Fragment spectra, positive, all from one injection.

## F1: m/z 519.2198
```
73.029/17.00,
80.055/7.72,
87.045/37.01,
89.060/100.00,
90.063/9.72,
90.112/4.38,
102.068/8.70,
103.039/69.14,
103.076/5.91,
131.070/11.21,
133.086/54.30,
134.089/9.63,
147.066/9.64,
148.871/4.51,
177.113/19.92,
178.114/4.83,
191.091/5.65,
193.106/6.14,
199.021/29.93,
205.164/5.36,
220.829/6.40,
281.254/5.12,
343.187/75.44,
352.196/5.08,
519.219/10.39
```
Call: Ion formula probably C25H36NaO10+. RT 216 s.
Peak formulas, by exact mass: 73.029: C3H5O2+; 87.045: C4H7O2+; 89.060: C4H9O2+; 103.039: C4H7O3+; 103.076: C5H11O2+; 131.070: C6H11O3+; 133.086: C6H13O3+; 147.066: C6H11O4+; 177.113: C8H17O4+; 191.091: C8H15O5+; 199.021: C6H8NaO6+; 519.219: C25H36NaO10+ (precursor)

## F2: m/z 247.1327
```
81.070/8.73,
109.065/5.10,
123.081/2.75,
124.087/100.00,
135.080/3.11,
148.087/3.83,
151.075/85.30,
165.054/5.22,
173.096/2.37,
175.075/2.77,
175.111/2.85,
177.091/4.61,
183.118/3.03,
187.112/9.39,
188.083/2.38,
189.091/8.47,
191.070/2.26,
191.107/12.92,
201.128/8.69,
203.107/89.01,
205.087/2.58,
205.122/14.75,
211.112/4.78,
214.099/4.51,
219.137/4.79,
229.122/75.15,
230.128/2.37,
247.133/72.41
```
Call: Ion formula C15H19O3+; adduct and structure open. Likely class: Benzopyrans. RT 259 s.
Peak formulas, by exact mass: 81.070: C6H9+; 109.065: C7H9O+; 151.075: C9H11O2+ (loss of C6H8O); 165.054: C9H9O3+ (loss of C6H10); 177.091: C11H13O2+ (loss of C4H6O); 187.112: C13H15O+ (loss of C2H4O2); 189.091: C12H13O2+ (loss of C3H6O); 191.107: C12H15O2+ (loss of C3H4O); 201.128: C14H17O+ (loss of CH2O2); 203.107: C13H15O2+ (loss of C2H4O); 211.112: C15H15O+ (loss of 2 H2O); 219.137: C14H19O2+ (loss of CO); 229.122: C15H17O2+ (loss of H2O); 247.133: C15H19O3+ (precursor)
Ranked candidates for C15H20O4 [M+H-H2O]+: Gamma-CEHC, Cc1c(O)cc2c(c1C)OC(C)(CCC(=O)O)CC2 0.30; Cc1cc2c(c(C)c1O)CCC(C)(CCC(=O)O)O2 0.06; Cc1cc(O)c(C)c2c1OC(C)(CCC(=O)O)CC2 0.04; not listed 0.60

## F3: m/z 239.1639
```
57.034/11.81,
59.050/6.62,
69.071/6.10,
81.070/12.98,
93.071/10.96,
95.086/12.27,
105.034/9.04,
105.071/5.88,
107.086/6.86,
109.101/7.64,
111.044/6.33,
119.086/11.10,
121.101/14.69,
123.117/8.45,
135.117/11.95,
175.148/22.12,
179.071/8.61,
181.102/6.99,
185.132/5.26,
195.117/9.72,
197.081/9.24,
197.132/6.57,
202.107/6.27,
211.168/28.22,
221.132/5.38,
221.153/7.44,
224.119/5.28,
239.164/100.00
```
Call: Ion formula C14H23O3+; adduct and structure open. RT 269 s.
Peak formulas, by exact mass: 57.034: C3H5O+; 59.050: C3H7O+; 69.071: C5H9+; 81.070: C6H9+; 93.071: C7H9+; 95.086: C7H11+; 105.034: C7H5O+; 105.071: C8H9+; 107.086: C8H11+; 109.101: C8H13+; 111.044: C6H7O2+; 119.086: C9H11+; 121.101: C9H13+; 123.117: C9H15+; 135.117: C10H15+; 175.148: C13H19+ (loss of CH2O2 + H2O); 185.132: C14H17+ (loss of 3 H2O); 221.153: C14H21O2+ (loss of H2O); 239.164: C14H23O3+ (precursor)

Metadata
Organism: Homo sapiens
Instrument: Q Exactive
Material: blood plasma
Clinical group: healthy
Extract: methanol-water (4:1)
Method: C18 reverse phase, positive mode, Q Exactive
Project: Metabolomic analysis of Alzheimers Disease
Keywords: Alzheimer's, Plasma, CSF
Accession: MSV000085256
